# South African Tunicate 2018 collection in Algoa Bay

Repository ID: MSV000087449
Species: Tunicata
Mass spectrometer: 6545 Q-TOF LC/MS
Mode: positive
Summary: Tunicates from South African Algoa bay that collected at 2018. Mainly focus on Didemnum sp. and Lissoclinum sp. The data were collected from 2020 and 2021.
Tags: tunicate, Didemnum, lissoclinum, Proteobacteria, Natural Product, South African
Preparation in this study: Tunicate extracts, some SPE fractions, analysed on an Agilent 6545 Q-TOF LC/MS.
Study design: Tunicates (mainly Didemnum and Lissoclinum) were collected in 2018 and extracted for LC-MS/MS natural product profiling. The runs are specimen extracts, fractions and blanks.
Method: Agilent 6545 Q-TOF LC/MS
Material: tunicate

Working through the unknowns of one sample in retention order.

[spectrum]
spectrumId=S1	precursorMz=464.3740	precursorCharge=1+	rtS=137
69.0702:27 = C5H9+
70.0735:11
81.0692:48 = C6H9+
83.0850:14 = C6H11+
89.0590:20
95.0858:17 = C7H11+
97.1003:11 = C7H13+
99.0449:7
109.1022:19
123.1166:32 = C9H15+
124.1195:10
125.0946:8
130.0649:9 = C9H8N+
133.0866:16
137.1323:28 = C10H17+
138.1370:8
153.1272:10 = C10H17O+
158.1168:9 = C8H16NO2+
175.0877:9
184.0717:12
187.1459:10
188.1484:6
189.1625:11 = C14H21+
203.1768:9
207.1758:13
211.0975:16
219.2070:8
227.1166:8
227.2004:9 = C14H27O2+
294.2804:12
325.1386:10
325.2727:34 = C20H37O3+
355.0781:18
385.1424:7
449.3167:13
464.3738:100 = precursor
-> Tentative composition C28H50NO4+.

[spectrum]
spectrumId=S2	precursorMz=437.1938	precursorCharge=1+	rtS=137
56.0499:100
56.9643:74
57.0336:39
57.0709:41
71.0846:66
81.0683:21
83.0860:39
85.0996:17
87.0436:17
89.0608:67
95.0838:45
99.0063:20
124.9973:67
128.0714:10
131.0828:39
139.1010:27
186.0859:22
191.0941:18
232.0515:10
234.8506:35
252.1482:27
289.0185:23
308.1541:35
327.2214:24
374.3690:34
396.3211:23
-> Tentative composition C24H30NaO6+.

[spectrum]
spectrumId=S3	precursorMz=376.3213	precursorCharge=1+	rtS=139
55.0185:15 = C3H3O+
57.0694:21 = C4H9+
65.0387:19 = C5H5+
67.0547:58 = C5H7+
68.9971:58 = C3HO2+
71.0508:15
77.0378:41 = C6H5+
79.0540:22 = C6H7+
81.0703:100 = C6H9+
83.0836:18
91.0547:38 = C7H7+
93.0689:59 = C7H9+
95.0584:24
97.0921:22
107.0489:24 = C7H7O+
109.0647:16 = C7H9O+
117.0610:18
120.0789:21
121.0655:61
123.0451:13
128.0606:16
129.0694:26 = C10H9+
131.0827:22
132.0551:18
136.0742:20
144.0813:16
147.0411:24
148.0539:16
148.0764:35
148.0976:29
149.0582:51 = C9H9O2+
149.1071:22
154.0758:25
157.0638:21 = C11H9O+
163.0853:15
186.1277:14 = C13H16N+
-> A weak lead: NAE 22:4, C24H41NO2, [M+H]+.

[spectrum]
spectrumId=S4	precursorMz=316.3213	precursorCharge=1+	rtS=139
55.0185:7 = C3H3O+
55.0546:100 = C4H7+
56.0491:9 = C3H6N+
56.0558:4
57.0341:5 = C3H5O+
57.0703:16 = C4H9+
58.0653:22 = C3H8N+
59.0356:20
60.0441:47 = C2H6NO+
65.0378:16 = C5H5+
67.0540:67 = C5H7+
68.0575:7
69.0352:9
71.0480:10 = C4H7O+
77.0391:7
78.0468:18
79.0536:34 = C6H7+
81.0440:8
81.0699:11 = C6H9+
91.0535:14
96.0882:12
105.0726:6
109.1042:7
117.0642:5
119.0856:21
121.0884:22
128.0618:15
132.0552:10
134.0716:12
142.0732:4
153.0672:11
155.0837:20
167.0817:22
172.8532:14
185.0814:5
248.0988:7
-> Tentative composition C19H42NO2+. This scan alone may not settle the call.

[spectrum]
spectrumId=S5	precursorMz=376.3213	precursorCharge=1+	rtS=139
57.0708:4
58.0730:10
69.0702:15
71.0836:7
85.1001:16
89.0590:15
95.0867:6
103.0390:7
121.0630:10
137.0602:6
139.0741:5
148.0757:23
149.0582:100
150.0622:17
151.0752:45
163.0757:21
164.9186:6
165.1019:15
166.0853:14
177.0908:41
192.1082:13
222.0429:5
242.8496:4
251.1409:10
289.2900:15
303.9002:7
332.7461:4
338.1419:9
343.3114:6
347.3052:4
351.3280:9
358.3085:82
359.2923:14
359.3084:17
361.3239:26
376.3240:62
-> Losses from the precursor: NH3 to 359.2923, H2O to 358.3085. By mass alone: 165.1019 C9H13N2O+, 103.0390 C4H7O3+, 89.0590 C4H9O2+, 85.1001 C6H13+, 69.0702 C5H9+.

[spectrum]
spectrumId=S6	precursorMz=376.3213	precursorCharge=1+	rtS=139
55.0544:31 = C4H7+
57.0695:20 = C4H9+
60.0444:15 = C2H6NO+
68.9974:13 = C3HO2+
69.0704:20 = C5H9+
81.0697:22 = C6H9+
83.0859:14 = C6H11+
89.0600:17
91.0517:16
103.0377:9
107.0482:16 = C7H7O+
112.0458:12
123.0413:9
131.0470:13
133.0630:11
133.0832:8
137.0590:36 = C8H9O2+
138.0634:22
139.0751:9 = C8H11O2+
141.0679:12
144.0569:13 = C10H8O+•
148.0764:16
149.0588:100 = C9H9O2+
149.0805:17
149.1087:10
151.0744:70 = C9H11O2+
160.0831:8
161.1084:15
163.0758:43 = C10H11O2+
163.1205:13
165.1024:85
177.0894:25
187.1103:9 = C13H15O+
190.1282:9
316.2942:10
343.3112:16
-> Ion C24H42NO2+, likely [M+H]+ of C24H41NO2; structure open.

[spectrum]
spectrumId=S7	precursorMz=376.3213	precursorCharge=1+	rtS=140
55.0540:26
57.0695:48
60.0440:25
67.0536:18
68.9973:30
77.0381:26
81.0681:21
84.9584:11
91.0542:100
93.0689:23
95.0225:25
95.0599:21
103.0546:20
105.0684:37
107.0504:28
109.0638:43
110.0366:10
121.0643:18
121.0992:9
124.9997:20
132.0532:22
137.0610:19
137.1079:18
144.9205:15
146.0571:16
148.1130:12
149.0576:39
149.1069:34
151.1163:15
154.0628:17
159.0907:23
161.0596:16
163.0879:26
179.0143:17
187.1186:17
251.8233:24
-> Tentative composition C24H42NO2+.

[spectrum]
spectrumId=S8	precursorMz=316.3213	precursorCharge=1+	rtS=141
55.0542:50 = C4H7+
56.0488:13 = C3H6N+
56.0569:5
58.0649:11 = C3H8N+
59.0685:6
60.0441:100 = C2H6NO+
61.0484:7
67.0544:24 = C5H7+
69.0699:44 = C5H9+
79.0535:11 = C6H7+
81.0683:16
82.0730:11
83.0828:6
84.0445:5
91.0542:7
93.0441:11
93.0707:10
105.0705:11
109.0998:5 = C8H13+
121.0993:5
123.0796:5
131.0833:5
132.0878:5
135.1169:6 = C10H15+
141.0677:7
143.0853:7
153.0673:9
155.0876:5
156.9459:11
174.1019:9
197.1333:7
199.1093:10
200.1151:5
210.1278:5
249.0576:10
301.1185:6
-> Tentative composition C19H42NO2+.

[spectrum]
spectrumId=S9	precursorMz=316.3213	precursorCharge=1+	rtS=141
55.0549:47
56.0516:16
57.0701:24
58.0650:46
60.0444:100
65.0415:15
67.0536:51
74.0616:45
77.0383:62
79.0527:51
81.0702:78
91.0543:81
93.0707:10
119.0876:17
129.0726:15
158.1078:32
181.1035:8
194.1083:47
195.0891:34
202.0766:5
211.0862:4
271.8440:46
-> Tentative composition C19H42NO2+.

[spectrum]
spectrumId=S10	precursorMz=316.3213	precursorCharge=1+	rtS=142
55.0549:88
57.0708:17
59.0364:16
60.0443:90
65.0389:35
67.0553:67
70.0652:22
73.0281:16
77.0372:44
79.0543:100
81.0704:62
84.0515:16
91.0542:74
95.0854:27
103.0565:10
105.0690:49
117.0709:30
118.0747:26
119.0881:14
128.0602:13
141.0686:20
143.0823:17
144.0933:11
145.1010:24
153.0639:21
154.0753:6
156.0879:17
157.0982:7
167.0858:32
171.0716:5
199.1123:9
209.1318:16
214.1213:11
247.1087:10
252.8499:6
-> Tentative composition C19H42NO2+.

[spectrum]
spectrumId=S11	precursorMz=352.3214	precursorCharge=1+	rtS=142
60.0446:82 = C2H6NO+
69.0695:46 = C5H9+
70.0628:28
72.0434:62 = C3H6NO+
74.0583:35
79.0537:28 = C6H7+
81.0706:100 = C6H9+
83.0856:49 = C6H11+
85.0286:92 = C4H5O2+
86.0589:45 = C4H8NO+
87.0439:21 = C4H7O2+
94.0653:73 = C6H8N+
95.0510:30
95.0852:64 = C7H11+
100.0743:76
107.0880:27
111.0451:48
119.0879:30
123.0910:52
123.1167:51 = C9H15+
131.0852:91 = C10H11+
135.1157:91 = C10H15+
145.0997:38 = C11H13+
147.1164:52 = C11H15+
151.1481:35 = C11H19+
159.1157:48 = C12H15+
173.1312:23 = C13H17+
174.0609:48
185.2091:22
189.1217:31
195.1553:21
215.1432:30
219.2086:62
238.2179:26
271.1821:42
310.3064:30
-> Tentative composition C22H42NO2+. This scan alone may not settle the call.

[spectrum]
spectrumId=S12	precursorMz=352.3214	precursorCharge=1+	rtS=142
55.0541:72 = C4H7+
68.0494:63
69.0338:31 = C4H5O+
69.0697:24 = C5H9+
70.0644:5
77.0370:15
79.0536:16 = C6H7+
80.0494:25
81.0695:100 = C6H9+
82.0660:17
84.0812:11
84.9587:14
85.0265:16
85.0645:9 = C5H9O+
93.0698:94 = C7H9+
95.0495:28 = C6H7O+
95.0721:17
95.0845:34 = C7H11+
96.0889:6
105.0706:26
108.0881:26
113.0334:18
117.0694:31 = C9H9+
119.0842:18 = C9H11+
123.1166:26 = C9H15+
124.9915:5
131.0850:37 = C10H11+
133.1010:21 = C10H13+
138.0898:30
161.0719:7
193.1042:12
215.1802:6
221.0927:10
240.2651:9
286.1549:8
335.1179:7
-> Tentative composition C22H42NO2+.

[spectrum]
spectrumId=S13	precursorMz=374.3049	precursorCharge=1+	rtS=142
55.0545:49 = C4H7+
56.0502:36 = C3H6N+
67.0553:43
68.9976:100 = C3HO2+
69.0706:22 = C5H9+
77.0375:64 = C6H5+
79.0537:67 = C6H7+
81.0686:33 = C6H9+
82.0653:26 = C5H8N+
83.0838:15
90.0421:34
91.0538:54 = C7H7+
93.0697:18 = C7H9+
103.0526:17
105.0692:36 = C8H9+
108.0787:40
115.0538:37 = C9H7+
117.0568:64 = C8H7N+•
117.0683:50
118.0670:33
121.0648:33 = C8H9O+
128.0606:29
129.0710:33
131.0502:14
135.0795:22 = C9H11O+
145.0500:23
146.0602:51 = C9H8NO+
147.0676:16 = C9H9NO+•
148.0506:32 = C9H8O2+•
148.0754:34 = C9H10NO+
149.0593:34 = C9H9O2+
162.0551:32 = C9H8NO2+
163.0740:36 = C10H11O2+
188.0678:18
196.0931:23
216.0974:26
-> Tentative composition C24H40NO2+. This scan alone may not settle the call.

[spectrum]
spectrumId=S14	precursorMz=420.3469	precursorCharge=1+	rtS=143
55.0542:61 = C4H7+
56.0489:26 = C3H6N+
57.0704:100 = C4H9+
69.0701:13 = C5H9+
91.0536:45 = C7H7+
103.0546:26 = C8H7+
106.0723:13
107.0492:12 = C7H7O+
108.0090:11
115.0543:28 = C9H7+
117.0681:12
118.0653:15 = C8H8N+
123.0425:20
127.0517:10
128.0632:5
129.0694:43 = C10H9+
130.0417:5
130.9786:18
133.0641:16 = C9H9O+
143.0512:23
143.0831:22
146.0593:31 = C9H8NO+
147.0447:7
148.0372:11
149.0616:8
158.0960:13 = C11H12N+
161.0589:25 = C10H9O2+
162.0553:44 = C9H8NO2+
164.0717:19
165.0727:18
173.0597:14 = C11H9O2+
174.0653:14
175.0745:18 = C11H11O2+
243.9666:17
349.1786:5
372.2878:15 = C24H38NO2+ (loss of C2H8O)
-> Tentative composition C26H46NO3+.

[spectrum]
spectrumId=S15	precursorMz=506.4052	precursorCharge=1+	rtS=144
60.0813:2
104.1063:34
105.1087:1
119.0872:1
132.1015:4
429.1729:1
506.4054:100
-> By mass alone: 132.1015 C6H14NO2+, 104.1063 C5H14NO+, 60.0813 C3H10N+. Commonly read as 104.1063 (choline), though other structures fit. Ranked ion formulas (unconfirmed): C27H56NO7+ (51% of fragment height).

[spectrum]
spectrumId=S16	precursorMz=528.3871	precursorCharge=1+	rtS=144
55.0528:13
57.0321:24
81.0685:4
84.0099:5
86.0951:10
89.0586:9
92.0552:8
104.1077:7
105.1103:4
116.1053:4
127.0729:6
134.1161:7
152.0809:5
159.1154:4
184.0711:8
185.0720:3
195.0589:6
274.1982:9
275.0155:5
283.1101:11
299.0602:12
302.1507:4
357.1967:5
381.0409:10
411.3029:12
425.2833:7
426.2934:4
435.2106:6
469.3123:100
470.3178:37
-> Losses from the precursor: C3H9N to 469.3123. By mass alone: 152.0809 C7H10N3O+, 89.0586 C4H9O2+.
